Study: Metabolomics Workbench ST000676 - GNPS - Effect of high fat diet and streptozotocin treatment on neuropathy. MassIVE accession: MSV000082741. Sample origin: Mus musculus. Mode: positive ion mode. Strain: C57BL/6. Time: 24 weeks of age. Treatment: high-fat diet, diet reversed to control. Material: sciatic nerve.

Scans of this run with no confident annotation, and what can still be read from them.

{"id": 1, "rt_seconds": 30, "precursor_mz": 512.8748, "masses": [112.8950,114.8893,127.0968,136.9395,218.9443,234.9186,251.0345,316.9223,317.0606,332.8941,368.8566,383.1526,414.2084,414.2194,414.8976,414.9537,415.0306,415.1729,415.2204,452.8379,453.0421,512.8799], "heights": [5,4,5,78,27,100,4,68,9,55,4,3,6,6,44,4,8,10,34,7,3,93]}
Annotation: Reads as inorganic or metal-containing ion. (p = 0.80)

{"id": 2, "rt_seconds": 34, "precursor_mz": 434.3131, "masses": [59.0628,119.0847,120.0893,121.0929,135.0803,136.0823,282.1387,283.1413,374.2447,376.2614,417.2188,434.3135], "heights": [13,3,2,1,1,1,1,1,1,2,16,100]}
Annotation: Tentative composition C23H40N5O3+. This ion alone may not settle the call.

{"id": 3, "rt_seconds": 38, "precursor_mz": 249.1850, "masses": [107.0851,119.0916,121.0285,133.1013,147.1120,149.0580,159.1115,161.0949,161.1322,163.1128,163.1519,165.0900,166.1317,175.1137,189.1648,191.1475,203.1813,207.1747,213.1634,221.1829,231.1738,249.1833], "heights": [3,5,3,8,4,5,3,9,7,4,5,4,3,5,9,7,3,5,6,4,36,100], "assignment": ["C8H11+","","C7H5O2+","C10H13+","","","","C11H13O+ (C5H12O lost)","C12H17+ (C4H8O2 lost)","","","C10H13O2+ (C6H12 lost)","","","C14H21+ (C2H4O2 lost)","","","C14H23O+ (C2H2O lost)","C16H21+ (2 H2O lost)","","C16H23O+ (H2O lost)","C16H25O2+ precursor"]}
Annotation: Ion C16H25O2+, likely [M+H]+ of C16H24O2; structure open. (p = 0.78)

{"id": 4, "rt_seconds": 41, "precursor_mz": 219.1366, "masses": [77.0394,91.0565,98.9755,107.0495,121.0278,121.0643,131.0466,131.0876,135.0803,136.9392,145.0658,147.0784,149.0597,149.0957,158.0715,158.9957,159.0328,173.0950,175.1124,201.1273,203.1446,219.1379], "heights": [4,4,33,30,10,11,5,5,29,20,10,15,14,17,6,12,13,15,10,22,5,100], "assignment": ["C6H5+","","","C7H7O+","C7H5O2+ (C7H14 lost)","C8H9O+ (C6H10O lost)","","","C9H11O+ (C5H8O lost)","","","","C9H9O2+ (C5H10 lost)","C10H13O+ (C4H6O lost)","C11H10O+•","","","C12H13O+ (C2H6O lost)","C12H15O+ (C2H4O lost)","C14H17O+ (H2O lost)","","C14H19O2+ precursor"]}
Annotation: Ion C14H19O2+, likely [M+H]+ of C14H18O2; structure open. (p = 0.74)

{"id": 5, "rt_seconds": 44, "precursor_mz": 315.1231, "masses": [77.0388,105.0326,148.1137,149.0585,258.2223,262.2376,279.2320,280.2357,297.2304,297.2614,298.1698,298.2432,298.2533,315.1243], "heights": [2,13,4,100,1,2,2,6,1,1,1,1,2,7], "assignment": ["","C7H5O+ benzoyl","","C9H9O2+ (piece *CCOC(=O)c1ccccc1)","","","","","","","","","","C18H19O5+ precursor"]}
Annotation: Likely Diethylene glycol dibenzoate, O=C(OCCOCCOC(=O)c1ccccc1)c1ccccc1 (C18H18O5, [M+H]+). (p = 0.88).
Chance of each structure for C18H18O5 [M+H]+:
Diethylene glycol dibenzoate, O=C(OCCOCCOC(=O)c1ccccc1)c1ccccc1 0.88
not listed 0.12

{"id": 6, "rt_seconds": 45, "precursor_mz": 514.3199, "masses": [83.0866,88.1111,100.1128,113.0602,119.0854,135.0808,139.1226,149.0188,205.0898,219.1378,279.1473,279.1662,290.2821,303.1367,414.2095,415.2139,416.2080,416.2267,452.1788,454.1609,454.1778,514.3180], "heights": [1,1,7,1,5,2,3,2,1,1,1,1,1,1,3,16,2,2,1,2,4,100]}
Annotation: Fragments with one fitting formula: 139.1226 C8H15N2+, 135.0808 C9H11O+, 119.0854 C9H11+, 113.0602 C6H9O2+, 100.1128 C6H14N+. No confident formula. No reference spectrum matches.

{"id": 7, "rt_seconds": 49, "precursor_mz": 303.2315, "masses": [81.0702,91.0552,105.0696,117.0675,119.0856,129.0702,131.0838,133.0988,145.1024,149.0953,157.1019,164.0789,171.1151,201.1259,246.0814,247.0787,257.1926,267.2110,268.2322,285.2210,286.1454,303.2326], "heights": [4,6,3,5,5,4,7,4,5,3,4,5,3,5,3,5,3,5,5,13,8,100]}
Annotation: Composition C20H31O2+; not identified further.

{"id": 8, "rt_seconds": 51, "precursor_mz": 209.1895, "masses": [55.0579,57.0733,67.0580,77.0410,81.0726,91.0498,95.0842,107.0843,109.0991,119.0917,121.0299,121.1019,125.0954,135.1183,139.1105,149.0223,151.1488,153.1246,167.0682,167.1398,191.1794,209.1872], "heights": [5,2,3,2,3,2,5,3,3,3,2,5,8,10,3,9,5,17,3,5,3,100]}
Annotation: Precursor loses H2O to 191.1794. Fragments with one fitting formula: 151.1488 C11H19+, 121.1019 C9H13+. No confident formula. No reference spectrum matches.

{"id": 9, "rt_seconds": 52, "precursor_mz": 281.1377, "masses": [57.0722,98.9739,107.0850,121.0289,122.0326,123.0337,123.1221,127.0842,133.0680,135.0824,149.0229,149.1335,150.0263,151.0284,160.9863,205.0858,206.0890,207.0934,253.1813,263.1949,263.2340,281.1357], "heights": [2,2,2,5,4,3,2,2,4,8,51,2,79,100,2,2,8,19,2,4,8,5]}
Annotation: Composition C15H21O5+; not identified further. This scan alone may not settle the call. Some main peaks are unassigned, so the spectrum may be mixed.

{"id": 10, "rt_seconds": 52, "precursor_mz": 285.1489, "masses": [77.0398,88.1126,107.0489,121.0286,135.0451,135.0798,149.0571,149.1390,155.0827,163.0759,181.0174,183.0829,211.1310,239.1122,249.2230,267.1334,267.1656,267.1961,267.2263,268.1484,270.1593,285.1487], "heights": [2,11,17,12,19,17,8,4,3,37,3,4,3,2,3,2,2,4,3,3,4,100], "assignment": ["","","C7H7O+","C7H5O2+","","C9H11O+","","","","C10H11O2+","","","","","","","","","","","","C18H21O3+ precursor"]}
Annotation: Ion C18H21O3+, likely [M+H]+ of C18H20O3; structure open. This scan alone may not settle the call. (p = 0.73)

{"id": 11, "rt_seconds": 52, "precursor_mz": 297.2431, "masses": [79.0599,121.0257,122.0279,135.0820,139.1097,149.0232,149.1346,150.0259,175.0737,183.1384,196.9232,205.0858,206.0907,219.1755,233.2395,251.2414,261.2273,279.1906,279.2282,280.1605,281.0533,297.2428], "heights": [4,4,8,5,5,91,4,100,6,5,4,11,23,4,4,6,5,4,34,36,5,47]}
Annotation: Tentative composition C18H33O3+. This ion alone may not settle the call.

{"id": 12, "rt_seconds": 52, "precursor_mz": 392.2560, "masses": [57.0706,149.0226,150.0270,167.0233,168.0451,207.1127,207.1229,224.1429,308.1962,333.2520,351.1199,351.1365,351.1509,357.2873,369.1343,374.1819,374.2376,374.2606,375.2499,376.2567,376.2757,392.2563], "heights": [4,27,11,4,4,4,3,5,31,8,2,5,2,3,4,2,18,8,6,6,5,100], "assignment": ["C4H9+","C8H5O3+","","","C11H6NO+","C11H15N2O2+","","","C16H26N3O3+ (C5H8O lost)","C20H33N2O2+ (CHNO2 lost)","","","","","","","","","C21H33N3O3+•","","","C21H34N3O4+ precursor"]}
Annotation: Ion C21H34N3O4+, likely [M+H]+ of C21H33N3O4; structure open. (p = 0.78).
Chance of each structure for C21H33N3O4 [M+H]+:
CC(C)(C)C(=O)Nc1cc(NC(=O)C(C)(C)C)c(O)c(NC(=O)C(C)(C)C)c1 (in silico) 0.20
not listed 0.80

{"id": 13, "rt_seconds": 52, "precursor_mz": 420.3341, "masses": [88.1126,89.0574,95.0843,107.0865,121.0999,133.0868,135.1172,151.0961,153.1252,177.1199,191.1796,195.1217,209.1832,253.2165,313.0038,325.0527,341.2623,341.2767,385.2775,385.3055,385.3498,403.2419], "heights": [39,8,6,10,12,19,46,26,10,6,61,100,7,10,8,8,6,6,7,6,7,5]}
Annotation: Fragments with one fitting formula: 135.1172 C10H15+, 133.0868 C6H13O3+, 88.1126 C5H14N+. Often a marker: 133.0868 (polyethylene glycol unit); isomers are possible. Tentative formulas, best first: C22H46NO6+, score 0.35. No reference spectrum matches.

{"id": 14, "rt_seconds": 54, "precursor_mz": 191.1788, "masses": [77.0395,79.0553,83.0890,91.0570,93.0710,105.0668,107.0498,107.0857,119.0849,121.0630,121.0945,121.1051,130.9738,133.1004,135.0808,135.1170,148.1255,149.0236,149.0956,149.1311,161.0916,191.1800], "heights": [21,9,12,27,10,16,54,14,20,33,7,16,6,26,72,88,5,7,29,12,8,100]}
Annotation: Composition C14H23+; not identified further. This scan alone may not settle the call.

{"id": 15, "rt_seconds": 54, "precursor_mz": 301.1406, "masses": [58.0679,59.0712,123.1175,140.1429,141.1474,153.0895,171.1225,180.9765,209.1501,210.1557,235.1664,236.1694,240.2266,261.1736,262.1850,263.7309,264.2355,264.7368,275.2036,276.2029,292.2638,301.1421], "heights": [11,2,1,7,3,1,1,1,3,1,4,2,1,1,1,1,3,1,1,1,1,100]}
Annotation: Fragments with one fitting formula: 140.1429 C9H18N+, 123.1175 C9H15+. No confident formula. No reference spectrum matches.

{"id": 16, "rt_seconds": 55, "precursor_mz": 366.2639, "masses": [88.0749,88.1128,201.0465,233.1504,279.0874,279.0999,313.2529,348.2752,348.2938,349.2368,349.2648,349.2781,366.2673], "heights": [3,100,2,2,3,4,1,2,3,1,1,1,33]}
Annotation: Fragments with one fitting formula: 88.1128 C5H14N+. Tentative formulas, best first: C21H36NO4+, score 0.85. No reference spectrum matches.

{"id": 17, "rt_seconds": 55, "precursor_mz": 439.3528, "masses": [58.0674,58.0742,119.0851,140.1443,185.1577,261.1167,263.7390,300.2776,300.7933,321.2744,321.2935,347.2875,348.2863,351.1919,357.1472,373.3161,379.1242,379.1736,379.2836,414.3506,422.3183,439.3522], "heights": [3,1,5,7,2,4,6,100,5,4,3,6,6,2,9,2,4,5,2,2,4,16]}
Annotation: Fragments with one fitting formula: 140.1443 C9H18N+, 119.0851 C9H11+. Tentative formulas, best first: C25H47N2O4+, score 0.16. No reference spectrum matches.

{"id": 18, "rt_seconds": 56, "precursor_mz": 217.1584, "masses": [67.0562,69.0706,77.0391,91.0531,93.0698,95.0860,98.9762,105.0723,107.0491,121.0633,129.0764,132.0590,133.0641,135.0786,145.0639,147.0788,149.0966,158.0139,161.0947,175.1122,189.1267,217.1577], "heights": [2,6,2,2,1,15,2,2,14,3,1,1,7,19,1,6,5,3,6,4,2,100], "assignment": ["","C5H9+","C6H5+","C7H7+","C7H9+","C7H11+","","","C7H7O+","","","","C9H9O+ (C6H12 lost)","","C10H9O+ (C5H12 lost)","","C10H13O+ (C5H8 lost)","","","C12H15O+ (C3H6 lost)","C13H17O+ (C2H4 lost)","C15H21O+ precursor"]}
Annotation: Composition C15H21O+; not identified further. Possibly formed in the source. (p = 1.00)

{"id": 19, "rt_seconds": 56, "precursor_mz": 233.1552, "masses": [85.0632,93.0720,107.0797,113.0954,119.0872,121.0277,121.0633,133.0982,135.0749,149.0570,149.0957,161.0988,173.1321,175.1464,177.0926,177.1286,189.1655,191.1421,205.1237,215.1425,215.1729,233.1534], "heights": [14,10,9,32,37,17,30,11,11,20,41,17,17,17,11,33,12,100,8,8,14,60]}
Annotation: Composition C15H21O2+; not identified further. This scan alone may not settle the call.

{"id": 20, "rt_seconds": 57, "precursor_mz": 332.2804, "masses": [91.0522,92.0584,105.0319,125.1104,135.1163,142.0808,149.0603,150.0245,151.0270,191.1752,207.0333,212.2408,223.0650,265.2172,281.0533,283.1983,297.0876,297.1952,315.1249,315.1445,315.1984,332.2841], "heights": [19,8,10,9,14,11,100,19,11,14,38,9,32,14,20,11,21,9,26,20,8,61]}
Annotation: No confident formula. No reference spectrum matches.

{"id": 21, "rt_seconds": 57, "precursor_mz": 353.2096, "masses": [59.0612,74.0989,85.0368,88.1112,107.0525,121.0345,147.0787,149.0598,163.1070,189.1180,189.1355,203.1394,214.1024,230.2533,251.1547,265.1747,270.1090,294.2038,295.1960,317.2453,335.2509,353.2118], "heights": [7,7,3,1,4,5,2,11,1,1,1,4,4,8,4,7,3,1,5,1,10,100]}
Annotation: Tentative composition C23H29O3+. This scan alone may not settle the call.

{"id": 22, "rt_seconds": 57, "precursor_mz": 360.1812, "masses": [105.0332,163.0749,343.1535,360.1827], "heights": [16,100,26,8], "assignment": ["C7H5O+","C10H11O2+","C20H23O5+ (NH3 lost)","C20H26NO5+ precursor"]}
Annotation: Tentatively Di(propylene glycol) dibenzoate, CC(COCC(C)OC(=O)c1ccccc1)OC(=O)c1ccccc1 or a related isomer (C20H22O5, [M+NH4]+). (p = 0.58).
Chance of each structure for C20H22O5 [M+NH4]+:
Di(propylene glycol) dibenzoate, CC(COCC(C)OC(=O)c1ccccc1)OC(=O)c1ccccc1 0.40
3-(3-benzoyloxypropoxy)propyl benzoate, O=C(OCCCOCCCOC(=O)c1ccccc1)c1ccccc1 0.08
2-(2-benzoyloxypropoxy)propyl benzoate, CC(COC(=O)c1ccccc1)OCC(C)OC(=O)c1ccccc1 0.04
2-(1-benzoyloxypropan-2-yloxy)propyl benzoate, CC(COC(=O)c1ccccc1)OC(C)COC(=O)c1ccccc1 0.03
not listed 0.45
